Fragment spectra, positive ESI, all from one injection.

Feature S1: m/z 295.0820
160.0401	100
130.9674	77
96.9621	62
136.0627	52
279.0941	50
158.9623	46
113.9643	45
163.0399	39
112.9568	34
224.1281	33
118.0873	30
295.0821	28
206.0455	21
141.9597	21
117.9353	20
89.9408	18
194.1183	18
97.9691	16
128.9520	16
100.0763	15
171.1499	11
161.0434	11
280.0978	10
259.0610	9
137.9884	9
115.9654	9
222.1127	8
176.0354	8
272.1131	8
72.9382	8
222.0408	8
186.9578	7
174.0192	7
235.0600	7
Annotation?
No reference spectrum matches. No confident formula. Mass differences fit C5H8O4 to 163.0399. Fragments with one fitting formula: 118.0873 C5H12NO2+.

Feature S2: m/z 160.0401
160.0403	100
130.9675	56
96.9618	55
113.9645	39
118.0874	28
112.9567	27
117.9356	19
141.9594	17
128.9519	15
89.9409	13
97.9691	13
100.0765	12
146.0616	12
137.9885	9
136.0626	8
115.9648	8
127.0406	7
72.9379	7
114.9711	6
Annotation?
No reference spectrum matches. No confident formula. Fragments with one fitting formula: 127.0406 C6H7O3+.

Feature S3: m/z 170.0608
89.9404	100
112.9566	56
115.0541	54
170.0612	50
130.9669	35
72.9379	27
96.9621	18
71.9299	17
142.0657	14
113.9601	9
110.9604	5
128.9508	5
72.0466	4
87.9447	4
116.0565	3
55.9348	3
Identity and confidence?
Tentative composition C11H8NO+. A better scan would help confirm this. Much of the strong signal is not assigned to this ion.

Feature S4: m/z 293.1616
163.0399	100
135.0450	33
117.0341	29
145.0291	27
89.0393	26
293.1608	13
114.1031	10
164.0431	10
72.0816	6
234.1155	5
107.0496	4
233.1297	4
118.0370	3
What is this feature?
[M+H]+ of C14H20N4O3; best candidate, uncertain: Caffeoylagmatine, NC(N)=NCCCCNC(=O)C=Cc1ccc(O)c(O)c1. Class: Cinnamic acids and derivatives. Confidence 0.52.
Peak assignments: 72.0816: C4H10N+ | 89.0393: C7H5+ | 107.0496: C7H7O+ | 114.1031: C5H12N3+ | 117.0341: C8H5O+ | 135.0450: C8H7O2+ | 145.0291: C9H5O2+ | 163.0399: C9H7O3+ | 233.1297: C13H17N2O2+ (CH4N2O lost) | 234.1155: C13H16NO3+ (CH5N3 lost) | 293.1608: C14H21N4O3+ precursor
Possible structures for C14H20N4O3 [M+H]+ (probability): Caffeoylagmatine, NC(N)=NCCCCNC(=O)C=Cc1ccc(O)c(O)c1, p=0.52 | NCCCCN=C(N)NC(=O)C=Cc1ccc(O)c(O)c1, p=0.04 | other, p=0.44

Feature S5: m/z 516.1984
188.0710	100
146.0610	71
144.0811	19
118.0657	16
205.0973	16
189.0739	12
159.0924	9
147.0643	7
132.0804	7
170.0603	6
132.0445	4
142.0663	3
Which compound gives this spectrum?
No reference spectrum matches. No confident formula. Fragments with one fitting formula: 159.0924 C10H11N2+, 144.0811 C10H10N+, 118.0657 C8H8N+.

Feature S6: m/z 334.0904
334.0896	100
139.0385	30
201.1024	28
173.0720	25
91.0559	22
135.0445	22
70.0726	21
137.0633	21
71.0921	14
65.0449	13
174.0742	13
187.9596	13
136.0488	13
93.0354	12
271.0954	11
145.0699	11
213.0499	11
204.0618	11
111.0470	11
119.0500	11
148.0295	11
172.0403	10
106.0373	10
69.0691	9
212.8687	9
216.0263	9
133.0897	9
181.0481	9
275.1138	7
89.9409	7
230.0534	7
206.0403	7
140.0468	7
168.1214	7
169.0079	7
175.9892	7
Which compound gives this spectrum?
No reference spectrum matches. No confident formula. Fragments with one fitting formula: 91.0559 C7H7+, 69.0691 C5H9+. Possible markers: 91.0559 (benzyl or tropylium).

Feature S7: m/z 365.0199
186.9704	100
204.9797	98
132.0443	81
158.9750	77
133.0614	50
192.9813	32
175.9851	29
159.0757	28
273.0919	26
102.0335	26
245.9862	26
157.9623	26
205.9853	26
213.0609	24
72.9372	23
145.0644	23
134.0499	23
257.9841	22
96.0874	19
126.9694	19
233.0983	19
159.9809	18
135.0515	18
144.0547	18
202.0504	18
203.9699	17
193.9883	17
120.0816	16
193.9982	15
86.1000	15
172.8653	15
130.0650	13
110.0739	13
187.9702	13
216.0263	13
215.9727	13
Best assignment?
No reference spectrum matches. No confident formula. Fragments with one fitting formula: 120.0816 C8H10N+. Possible markers: 120.0816 (phenylalanine immonium).

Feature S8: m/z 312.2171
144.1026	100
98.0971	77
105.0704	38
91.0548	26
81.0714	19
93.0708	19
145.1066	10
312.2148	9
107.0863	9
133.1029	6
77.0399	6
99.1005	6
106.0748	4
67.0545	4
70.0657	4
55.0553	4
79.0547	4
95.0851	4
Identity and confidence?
C17H30NO4+; most likely C17H29NO4 as [M+H]+. No structure assigned. Confidence 0.78.
Peak assignments: 77.0399: C6H5+ | 81.0714: C6H9+ | 91.0548: C7H7+ | 93.0708: C7H9+ | 98.0971: C6H12N+ | 105.0704: C8H9+ | 107.0863: C8H11+ | 133.1029: C10H13+ | 144.1026: C7H14NO2+

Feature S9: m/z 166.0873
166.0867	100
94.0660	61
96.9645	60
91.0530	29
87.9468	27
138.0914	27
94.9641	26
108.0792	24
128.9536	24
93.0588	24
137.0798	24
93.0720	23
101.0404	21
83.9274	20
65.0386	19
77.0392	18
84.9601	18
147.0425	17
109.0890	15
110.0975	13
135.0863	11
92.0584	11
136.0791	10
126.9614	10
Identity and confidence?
C9H12NO2+; most likely C9H11NO2 as [M+H]+. No structure assigned.

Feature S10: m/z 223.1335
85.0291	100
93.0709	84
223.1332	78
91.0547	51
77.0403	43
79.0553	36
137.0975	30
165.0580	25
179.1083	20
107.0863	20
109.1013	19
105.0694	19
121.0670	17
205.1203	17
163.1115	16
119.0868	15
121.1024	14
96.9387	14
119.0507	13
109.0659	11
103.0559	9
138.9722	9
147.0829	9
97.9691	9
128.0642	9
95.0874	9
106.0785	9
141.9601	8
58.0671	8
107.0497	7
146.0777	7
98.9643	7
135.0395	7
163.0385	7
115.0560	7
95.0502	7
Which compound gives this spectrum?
C13H19O3+; most likely C13H18O3 as [M+H]+. No structure assigned. Confidence 0.78.
Peak assignments: 79.0553: C6H7+ | 85.0291: C4H5O2+ | 91.0547: C7H7+ | 93.0709: C7H9+ | 95.0502: C6H7O+ | 103.0559: C8H7+ | 105.0694: C8H9+ | 107.0497: C7H7O+ | 107.0863: C8H11+ | 109.0659: C7H9O+ | 109.1013: C8H13+ | 115.0560: C9H7+ | 119.0507: C8H7O+ | 119.0868: C9H11+ | 121.1024: C9H13+ | 137.0975: C9H13O+ (C4H6O2 lost) | 179.1083: C11H15O2+ (C2H4O lost) | 223.1332: C13H19O3+ precursor

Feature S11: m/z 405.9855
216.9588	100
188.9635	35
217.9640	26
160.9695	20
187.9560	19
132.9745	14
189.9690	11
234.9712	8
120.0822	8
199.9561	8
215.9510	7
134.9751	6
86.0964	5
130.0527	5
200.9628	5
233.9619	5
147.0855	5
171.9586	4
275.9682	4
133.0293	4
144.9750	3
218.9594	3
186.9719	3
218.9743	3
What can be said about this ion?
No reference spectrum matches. No confident formula. Fragments with one fitting formula: 120.0822 C8H10N+, 86.0964 C5H12N+.

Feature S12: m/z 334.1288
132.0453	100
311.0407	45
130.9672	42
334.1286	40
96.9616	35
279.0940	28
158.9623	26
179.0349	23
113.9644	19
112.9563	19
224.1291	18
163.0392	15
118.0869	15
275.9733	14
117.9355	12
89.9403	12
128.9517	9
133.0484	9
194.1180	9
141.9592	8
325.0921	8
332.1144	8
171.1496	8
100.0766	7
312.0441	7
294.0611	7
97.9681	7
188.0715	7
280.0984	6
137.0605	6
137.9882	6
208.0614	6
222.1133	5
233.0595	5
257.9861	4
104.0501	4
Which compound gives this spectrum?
Composition C17H20NO6+; not identified further. A better scan would help confirm this. Much of the strong signal is not assigned to this ion.

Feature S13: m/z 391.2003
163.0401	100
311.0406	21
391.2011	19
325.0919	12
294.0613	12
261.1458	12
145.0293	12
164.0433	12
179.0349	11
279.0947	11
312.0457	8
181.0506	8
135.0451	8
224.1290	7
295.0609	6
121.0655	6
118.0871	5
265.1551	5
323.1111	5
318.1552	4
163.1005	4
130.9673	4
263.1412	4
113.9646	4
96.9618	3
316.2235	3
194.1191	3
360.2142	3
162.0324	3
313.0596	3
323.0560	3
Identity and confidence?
C16H31N4O5S+; most likely C16H30N4O5S as [M+H]+. No structure assigned. Class: Carboxylic acids and derivatives. A better scan would help confirm this. Confidence 0.92.
Peak assignments: 118.0871: C5H12NO2+ | 121.0655: C8H9O+ | 135.0451: C8H7O2+ | 145.0293: C9H5O2+ | 163.0401: C9H7O3+ | 179.0349: C9H7O4+ | 224.1290: C12H18NO3+ | 261.1458: C11H21N2O5+ | 265.1551: C14H21N2O3+ | 279.0947: C14H17NO3S+• | 391.2011: C16H31N4O5S+ precursor
Possible structures for C16H30N4O5S [M+H]+ (probability): CNC(CCSC)C(=O)NC(CCC(N)=O)C(=O)NC(C(=O)O)C(C)C (in silico), p=0.10 | other, p=0.90

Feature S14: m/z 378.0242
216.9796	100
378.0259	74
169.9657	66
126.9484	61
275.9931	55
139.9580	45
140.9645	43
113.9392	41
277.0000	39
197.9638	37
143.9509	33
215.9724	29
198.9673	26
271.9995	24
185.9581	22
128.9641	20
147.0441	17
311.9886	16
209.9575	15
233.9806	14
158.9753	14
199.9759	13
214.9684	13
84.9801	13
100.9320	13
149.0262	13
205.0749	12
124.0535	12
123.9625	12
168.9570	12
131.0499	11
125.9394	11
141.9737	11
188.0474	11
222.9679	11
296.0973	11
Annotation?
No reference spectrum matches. No confident formula. Mass differences fit C6H10O5 to 215.9724.

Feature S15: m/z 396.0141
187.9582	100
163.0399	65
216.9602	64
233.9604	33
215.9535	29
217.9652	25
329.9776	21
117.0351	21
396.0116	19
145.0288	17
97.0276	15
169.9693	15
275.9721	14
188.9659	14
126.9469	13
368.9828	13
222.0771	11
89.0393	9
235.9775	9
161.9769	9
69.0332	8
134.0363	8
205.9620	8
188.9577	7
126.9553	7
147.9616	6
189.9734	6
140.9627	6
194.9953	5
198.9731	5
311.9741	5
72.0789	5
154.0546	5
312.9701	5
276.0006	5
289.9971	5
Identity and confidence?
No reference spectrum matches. No confident formula. Mass differences fit C6H10O5 to 233.9604, C6H12O6 to 215.9535. Fragments with one fitting formula: 89.0393 C7H5+.

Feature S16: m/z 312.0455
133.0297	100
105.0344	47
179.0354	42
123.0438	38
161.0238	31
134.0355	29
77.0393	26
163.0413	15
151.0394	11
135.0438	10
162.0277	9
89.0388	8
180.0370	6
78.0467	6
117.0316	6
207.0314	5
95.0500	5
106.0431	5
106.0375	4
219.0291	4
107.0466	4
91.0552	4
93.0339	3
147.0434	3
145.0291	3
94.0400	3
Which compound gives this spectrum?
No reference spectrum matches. No confident formula. Fragments with one fitting formula: 89.0388 C7H5+, 77.0393 C6H5+.
